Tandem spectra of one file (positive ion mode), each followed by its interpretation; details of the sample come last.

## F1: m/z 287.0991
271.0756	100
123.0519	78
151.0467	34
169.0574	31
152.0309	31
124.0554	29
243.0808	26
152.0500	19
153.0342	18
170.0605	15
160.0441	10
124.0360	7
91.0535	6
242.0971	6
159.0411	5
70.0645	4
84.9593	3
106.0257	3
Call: Fragment formulas: 169.0574 C5H10N2NaO3+, 151.0467 C5H8N2NaO2+, 123.0519 C4H8N2NaO+. Ion formula C13H16N2NaO4+; adduct and structure open. Elutes at 476 s.

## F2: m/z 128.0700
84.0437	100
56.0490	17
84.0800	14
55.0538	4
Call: Ion C6H10NO2+, likely [M+H]+ of C6H9NO2; structure open. Estimated probability 0.90. Elutes at 477 s.
Possible structures for C6H9NO2 [M+H]+ (probability): 5-acetylpyrrolidin-2-one, CC(=O)C1CCC(=O)N1: 0.07; 5-(1-hydroxyethenyl)pyrrolidin-2-one, C=C(O)C1CCC(=O)N1: 0.04; something else: 0.89

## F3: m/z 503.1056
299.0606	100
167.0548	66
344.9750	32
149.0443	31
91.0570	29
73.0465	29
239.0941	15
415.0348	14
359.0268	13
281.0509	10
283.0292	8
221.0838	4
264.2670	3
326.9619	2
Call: By mass alone: 167.0548 C6H7N4O2+, 149.0443 C6H5N4O+. Elutes at 477 s.

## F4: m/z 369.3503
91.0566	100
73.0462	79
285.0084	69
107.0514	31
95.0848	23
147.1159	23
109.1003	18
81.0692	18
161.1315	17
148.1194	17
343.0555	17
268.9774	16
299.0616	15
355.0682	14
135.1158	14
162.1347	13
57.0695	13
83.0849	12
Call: Ion formula C27H45+; adduct and structure open. A better scan would help confirm this. Much of the strong signal is not assigned to this ion. Elutes at 477 s.

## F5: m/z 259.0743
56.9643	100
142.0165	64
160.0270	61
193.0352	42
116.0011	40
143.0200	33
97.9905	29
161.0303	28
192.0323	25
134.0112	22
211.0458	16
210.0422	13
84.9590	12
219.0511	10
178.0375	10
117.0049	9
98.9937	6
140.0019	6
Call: Likely calcium adduct ion: CaC12H15N2O2+. A better scan would help confirm this. Estimated probability 0.88. Elutes at 479 s.

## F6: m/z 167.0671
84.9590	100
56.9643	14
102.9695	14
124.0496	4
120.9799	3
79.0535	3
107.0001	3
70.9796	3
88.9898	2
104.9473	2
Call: Reads as inorganic or metal-containing ion. A better scan would help confirm this. Estimated probability 0.78. Elutes at 479 s.

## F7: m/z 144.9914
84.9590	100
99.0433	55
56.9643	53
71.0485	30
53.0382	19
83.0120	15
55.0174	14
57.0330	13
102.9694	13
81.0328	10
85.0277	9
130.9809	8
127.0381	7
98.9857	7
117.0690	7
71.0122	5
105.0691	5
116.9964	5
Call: By mass alone: 83.0120 C4H3O2+, 71.0122 C3H3O2+. Elutes at 479 s.

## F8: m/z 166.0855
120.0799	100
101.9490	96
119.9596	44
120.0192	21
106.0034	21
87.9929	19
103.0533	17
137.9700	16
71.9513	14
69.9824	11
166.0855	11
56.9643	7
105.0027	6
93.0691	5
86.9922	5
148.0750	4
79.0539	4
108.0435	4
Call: Fragment formulas: 148.0750 C9H10NO+, 120.0799 C8H10N+, 103.0533 C8H7+, 93.0691 C7H9+. Likely Phenylalanine, NC(Cc1ccccc1)C(=O)O (C9H11NO2, [M+H]+). Elutes at 480 s.

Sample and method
Source: Homo sapiens
Mass spectrometer: Orbitrap Fusion Lumos
Study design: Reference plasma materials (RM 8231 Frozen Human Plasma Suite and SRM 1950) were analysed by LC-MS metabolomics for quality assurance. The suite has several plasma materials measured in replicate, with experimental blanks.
Sample: extract: cold ethanol protein precipitation; material: plasma (NIST RM 8231 suite); method: C18 HSS T3, positive mode; group: suite 1 material B
Title: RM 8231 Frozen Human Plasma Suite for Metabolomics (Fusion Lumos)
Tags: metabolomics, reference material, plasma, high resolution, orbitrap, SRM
